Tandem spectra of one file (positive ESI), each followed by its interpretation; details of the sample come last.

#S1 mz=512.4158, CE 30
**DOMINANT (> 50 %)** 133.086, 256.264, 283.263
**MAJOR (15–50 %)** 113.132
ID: Ion formula probably C26H58NO8+. This scan alone may not settle the call. The spectrum may be mixed. It comes off at 14.8 min.

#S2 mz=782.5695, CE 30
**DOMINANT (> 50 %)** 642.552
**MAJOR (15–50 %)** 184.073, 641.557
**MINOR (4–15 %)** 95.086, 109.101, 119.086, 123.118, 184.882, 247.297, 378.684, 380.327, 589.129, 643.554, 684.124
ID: Ion formula C44H81NO8P+; adduct and structure open. It comes off at 14.7 min.

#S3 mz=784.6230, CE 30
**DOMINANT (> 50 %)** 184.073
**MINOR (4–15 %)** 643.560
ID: Ion formula C45H87NO7P+; adduct and structure open. This scan alone may not settle the call. It comes off at 14.8 min.
Fragment ions: 184.073 = C5H15NO4P+

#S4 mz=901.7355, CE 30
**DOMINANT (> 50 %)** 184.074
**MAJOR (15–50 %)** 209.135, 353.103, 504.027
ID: Ion formula probably C51H102N2O8P+. This scan alone may not settle the call. It comes off at 14.8 min.

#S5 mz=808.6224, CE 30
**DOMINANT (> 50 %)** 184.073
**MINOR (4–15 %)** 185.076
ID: Ion formula probably C47H87NO7P+. The spectrum may be mixed. It comes off at 14.7 min.
Fragment ions: 184.073 = C5H15NO4P+

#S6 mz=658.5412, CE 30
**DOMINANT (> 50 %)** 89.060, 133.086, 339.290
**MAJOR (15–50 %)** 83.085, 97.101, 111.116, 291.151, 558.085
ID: Ion formula probably C41H72NO5+. This scan alone may not settle the call. The spectrum may be mixed. It comes off at 14.8 min.
Fragment ions: 83.085 = C6H11+; 97.101 = C7H13+; 111.116 = C8H15+; 339.290 = C21H39O3+

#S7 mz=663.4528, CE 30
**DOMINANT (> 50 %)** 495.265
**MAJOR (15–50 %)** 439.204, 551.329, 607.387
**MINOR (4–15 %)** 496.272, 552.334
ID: [M+H]+ of C42H63O4P, probably Tris(2,4-di-tert-butylphenyl)phosphate, CC(C)(C)c1ccc(OP(=O)(Oc2ccc(C(C)(C)C)cc2C(C)(C)C)Oc2ccc(C(C)(C)C)cc2C(C)(C)C)c(C(C)(C)C)c1. It comes off at 14.7 min.
Possible structures for C42H63O4P [M+H]+ (probability): Tris(2,4-di-tert-butylphenyl)phosphate, CC(C)(C)c1ccc(OP(=O)(Oc2ccc(C(C)(C)C)cc2C(C)(C)C)Oc2ccc(C(C)(C)C)cc2C(C)(C)C)c(C(C)(C)C)c1, p=82%; something else, p=18%
Fragment ions: 439.204 = C26H32O4P+; 495.265 = C30H40O4P+; 551.329 = C34H48O4P+

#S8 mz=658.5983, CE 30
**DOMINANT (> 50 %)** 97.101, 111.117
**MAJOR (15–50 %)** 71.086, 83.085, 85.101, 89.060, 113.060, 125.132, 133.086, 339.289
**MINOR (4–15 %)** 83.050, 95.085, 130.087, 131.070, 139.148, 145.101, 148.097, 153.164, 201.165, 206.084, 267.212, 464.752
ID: Ion formula probably C39H80NO6+. It comes off at 14.8 min.
Possible structures for C39H76O6 [M+NH4]+ (probability): CC(CCCCCCCCCCCCCCCCCCCCCCCCCCCCCCC(=O)O)OC1OC(C)C(O)CC1O, p=38%; something else, p=62%
Fragment ions: 71.086 = C5H11+; 83.050 = C5H7O+; 83.085 = C6H11+; 85.101 = C6H13+; 95.085 = C7H11+; 97.101 = C7H13+; 111.117 = C8H15+; 113.060 = C6H9O2+; 125.132 = C9H17+; 131.070 = C6H11O3+; 139.148 = C10H19+; 145.101 = C11H13+; 153.164 = C11H21+; 339.289 = C21H39O3+

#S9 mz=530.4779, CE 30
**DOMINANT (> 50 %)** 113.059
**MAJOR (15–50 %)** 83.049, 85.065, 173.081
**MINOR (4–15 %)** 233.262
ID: Ion C31H64NO5+, likely [M+NH4]+ of C31H60O5; structure open. It comes off at 14.8 min.
Fragment ions: 83.049 = C5H7O+; 85.065 = C5H9O+; 113.059 = C6H9O2+; 173.081 = C8H13O4+

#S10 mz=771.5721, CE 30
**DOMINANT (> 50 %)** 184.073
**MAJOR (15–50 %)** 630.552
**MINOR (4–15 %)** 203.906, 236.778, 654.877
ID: Ion formula probably C43H81NO8P+. Class: Glycerophospholipids. What was isolated is the M+1 isotope of that ion. It comes off at 14.8 min.

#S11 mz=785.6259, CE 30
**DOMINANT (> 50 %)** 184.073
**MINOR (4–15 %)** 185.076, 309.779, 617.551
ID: Ion formula probably C45H87NO7P+. It comes off at 14.8 min.

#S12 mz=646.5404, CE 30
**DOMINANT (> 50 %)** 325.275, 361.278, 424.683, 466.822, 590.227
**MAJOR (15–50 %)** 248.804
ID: Ion formula probably C40H72NO5+. Much of the strong signal is not assigned to this ion. It comes off at 14.7 min.

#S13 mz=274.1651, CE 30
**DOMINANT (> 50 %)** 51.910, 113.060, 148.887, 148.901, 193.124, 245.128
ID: Ion formula probably C13H24NO5+. This scan alone may not settle the call. It comes off at 14.8 min.

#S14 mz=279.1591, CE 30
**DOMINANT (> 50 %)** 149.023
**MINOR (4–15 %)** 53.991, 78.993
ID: Ion formula probably C16H23O4+. Class: Benzene and substituted derivatives. It comes off at 14.7 min.
Possible structures for C16H22O4 [M+H]+ (probability): Dibutyl phthalate, CCCCOC(=O)c1ccccc1C(=O)OCCCC, p=26%; Diisobutyl phthalate, CC(C)COC(=O)c1ccccc1C(=O)OCC(C)C, p=5%; Octyl hydrogen phthalate, CCCCCCCCOC(=O)c1ccccc1C(=O)O, p=4%; something else, p=65%
Fragment ions: 149.023 = C8H5O3+

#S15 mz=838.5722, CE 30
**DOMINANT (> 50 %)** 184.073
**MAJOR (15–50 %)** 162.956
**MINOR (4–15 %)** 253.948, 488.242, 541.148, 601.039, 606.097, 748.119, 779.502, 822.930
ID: Ion formula probably C45H86KNO8P+. It comes off at 14.7 min.
Fragment ions: 162.956 = C2H5KO4P+

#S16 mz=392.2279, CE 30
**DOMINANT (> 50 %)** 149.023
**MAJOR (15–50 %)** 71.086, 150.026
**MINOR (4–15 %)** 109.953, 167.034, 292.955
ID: [M+NH4]+ of C18H30O8; a weak lead is CCC=CCC1C(CC(=O)O)CCC1OC1OC(CO)C(O)C(O)C1O or something close to it. The call may need more than this one scan. The spectrum may be mixed. It comes off at 14.7 min.
Possible structures for C18H30O8 [M+NH4]+ (probability): CCC=CCC1C(CC(=O)O)CCC1OC1OC(CO)C(O)C(O)C1O, p=27%; CCC=CCC1CCC(OC2OC(CO)C(O)C(O)C2O)C1CC(=O)O, p=4%; something else, p=69%
Fragment ions: 71.086 = C5H11+; 149.023 = C8H5O3+; 167.034 = C8H7O4+

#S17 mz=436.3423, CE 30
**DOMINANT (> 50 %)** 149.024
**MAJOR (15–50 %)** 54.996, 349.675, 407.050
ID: Ion formula probably C26H46NO4+. Class: Benzene and substituted derivatives. It comes off at 14.8 min.
Fragment ions: 149.024 = C8H5O3+

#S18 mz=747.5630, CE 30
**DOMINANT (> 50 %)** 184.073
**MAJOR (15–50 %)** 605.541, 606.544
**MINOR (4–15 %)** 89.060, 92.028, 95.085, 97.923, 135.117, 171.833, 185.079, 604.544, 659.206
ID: Mass differences fit C2H8NO4P to 606.544. Fragments with one fitting formula: 135.117 C10H15+, 95.085 C7H11+. No confident formula. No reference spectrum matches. It comes off at 14.7 min.

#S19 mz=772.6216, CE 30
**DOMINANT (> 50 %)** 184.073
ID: Ion C44H87NO7P+, likely [M+H]+ of C44H86NO7P; structure open. Class: Glycerophospholipids. It comes off at 14.7 min.
Fragment ions: 184.073 = C5H15NO4P+

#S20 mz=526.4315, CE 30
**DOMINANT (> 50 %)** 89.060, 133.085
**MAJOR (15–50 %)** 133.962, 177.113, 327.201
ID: Ion formula probably C27H60NO8+. Class: Organooxygen compounds. It comes off at 14.8 min.
Possible structures for C27H56O8 [M+NH4]+ (probability): CCCCCCCCCCCCCOCCOCCOCCOCCOCCOCCOCCO, p=18%; something else, p=82%
Fragment ions: 327.201 = C14H31O8+

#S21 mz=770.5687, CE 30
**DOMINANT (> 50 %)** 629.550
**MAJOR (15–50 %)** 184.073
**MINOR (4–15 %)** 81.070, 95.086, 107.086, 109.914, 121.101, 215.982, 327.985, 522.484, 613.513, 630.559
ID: Ion formula C43H81NO8P+; adduct and structure open. Class: Glycerophospholipids. This scan alone may not settle the call. It comes off at 14.7 min.
Fragment ions: 81.070 = C6H9+; 95.086 = C7H11+; 121.101 = C9H13+; 184.073 = C5H15NO4P+; 629.550 = C41H73O4+

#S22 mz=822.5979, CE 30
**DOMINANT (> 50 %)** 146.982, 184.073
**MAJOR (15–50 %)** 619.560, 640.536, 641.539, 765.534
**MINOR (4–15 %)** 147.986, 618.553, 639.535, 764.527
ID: Ion formula probably C45H86NNaO8P+. It comes off at 14.7 min.
Fragment ions: 146.982 = C2H5NaO4P+; 639.535 = C42H71O4+

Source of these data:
Organism: Caenorhabditis elegans
MS platform: Thermo Orbitrap ID-X Tribrid
Time: day 1 adult
Method: positive mode lipidomics, C18
Genotype: wild type
Material: whole worms (day 1 adults)
Medium: NGM plates with OP50, 51 mM NaCl
Run details: sample source: C.Elegans tissue
Dataset: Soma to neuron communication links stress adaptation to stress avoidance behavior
